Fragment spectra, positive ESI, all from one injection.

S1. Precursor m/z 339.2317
strong (>30%): 85.065 [C5H9O+]
medium (5-30%): 67.055 [C5H7+] 86.069 185.132 213.127 [C15H17O+] 227.179 [C17H23+] 255.174 [C18H23O+ (C5H8O lost)]
weak (<5%): 60.045 69.071 81.070 [C6H9+] 95.086 [C7H11+] 171.080 [C12H11O+] 171.117 183.117 214.131 256.178 261.164 269.190
Assignment: Ion formula probably C23H31O2+. Retention time: 571 s.

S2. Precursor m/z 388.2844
strong (>30%): 133.101 147.117 161.132 173.132 267.210 [C20H27+] 307.242 [C23H31+ (CH7NO3 lost)]
medium (5-30%): 95.086 [C7H11+] 107.086 [C8H11+] 119.086 [C9H11+] 121.101 131.086 135.117 159.117 174.136 185.132 197.132 [C15H17+] 199.148 [C15H19+] 225.164 [C17H21+] 265.195 268.214 308.245 325.252 [C23H33O+ (CH5NO2 lost)]
Assignment: Likely formula C24H34O3 ([M+NH4]+, ion C24H38NO3+). Retention time: 573 s.

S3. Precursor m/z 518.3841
strong (>30%): 74.097 [C4H12N+] 459.381
medium (5-30%): 60.045 [C2H6NO+] 81.070 [C6H9+] 93.070 [C7H9+] 95.086 [C7H11+] 105.070 [C8H9+] 107.086 [C8H11+] 109.102 [C8H13+] 119.086 [C9H11+] 121.101 123.117 133.101 135.117 145.101 147.117 159.117 161.133 173.132 175.148 [C13H19+] 191.180 [C14H23+] 460.386
Assignment: Ion formula probably C31H52NO5+. Retention time: 556 s.

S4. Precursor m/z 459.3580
strong (>30%): 74.097 [C4H12N+]
medium (5-30%): 57.071 [C4H9+] 60.045 [C2H6NO+] 69.070 [C5H9+] 81.070 [C6H9+] 93.070 [C7H9+] 95.086 [C7H11+] 105.070 [C8H9+] 107.086 [C8H11+] 109.101 [C8H13+] 119.086 [C9H11+] 121.101 133.101 135.117 147.117 155.085 [C12H11+] 159.117 173.133 197.133 [C15H17+] 211.148 [C16H19+] 225.164 [C17H21+] 267.210 [C20H27+]
Assignment: Ion formula probably C28H47N2O3+. Retention time: 549 s.

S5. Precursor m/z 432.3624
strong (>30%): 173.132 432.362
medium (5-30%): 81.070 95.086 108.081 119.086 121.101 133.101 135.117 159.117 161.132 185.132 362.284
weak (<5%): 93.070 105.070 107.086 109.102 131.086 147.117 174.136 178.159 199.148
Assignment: Tentative formulas, best first: C31H46N+ (96% of fragment height). If right, neutral C31H45N, [M+H]+. Under C31H46N+: main product ions: 362.284 C26H36N+, 199.148 C15H19+, 178.159 C12H20N+, 119.086 C9H11+, 109.102 C8H13+, 108.081 C7H10N+, 107.086 C8H11+, 105.070 C8H9+, 95.086 C7H11+, 93.070 C7H9+, 81.070 C6H9+. Retention time: 572 s.

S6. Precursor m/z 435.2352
strong (>30%): 60.045 69.070 [C5H9+] 74.097 81.070 [C6H9+] 83.086 [C6H11+] 93.070 [C7H9+] 95.086 [C7H11+] 105.070 [C8H9+] 107.086 [C8H11+] 109.101 [C8H13+] 119.086 [C9H11+] 121.101 123.117 133.101 135.117 145.101 147.117 159.117 161.132 173.133 175.148 [C13H19+] 201.164 [C15H21+]
Assignment: Ion formula probably C22H36NaO7+. Retention time: 562 s.

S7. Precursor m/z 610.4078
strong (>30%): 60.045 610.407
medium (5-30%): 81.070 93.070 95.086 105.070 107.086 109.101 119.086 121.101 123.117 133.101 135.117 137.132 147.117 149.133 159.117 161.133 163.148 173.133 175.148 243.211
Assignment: Small ions: 163.148 C12H19+, 137.132 C10H17+, 119.086 C9H11+, 109.101 C8H13+, 107.086 C8H11+, 105.070 C8H9+, 95.086 C7H11+, 93.070 C7H9+, 81.070 C6H9+. Retention time: 560 s.

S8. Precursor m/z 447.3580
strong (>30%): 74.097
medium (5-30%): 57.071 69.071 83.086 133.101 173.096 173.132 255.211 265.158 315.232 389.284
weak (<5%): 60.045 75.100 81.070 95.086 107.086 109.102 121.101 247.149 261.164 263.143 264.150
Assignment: Small ions: 83.086 C6H11+. Retention time: 550 s.

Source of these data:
Source given for the study: environmental samples
Instrument: Q Exactive HF
Preparation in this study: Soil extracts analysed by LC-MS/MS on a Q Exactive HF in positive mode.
Material: forest soil
Method: positive mode LC-MS/MS, Q Exactive HF
Setting: forest
Data set: Tuebingen Forest Soil Meta-Metabolome
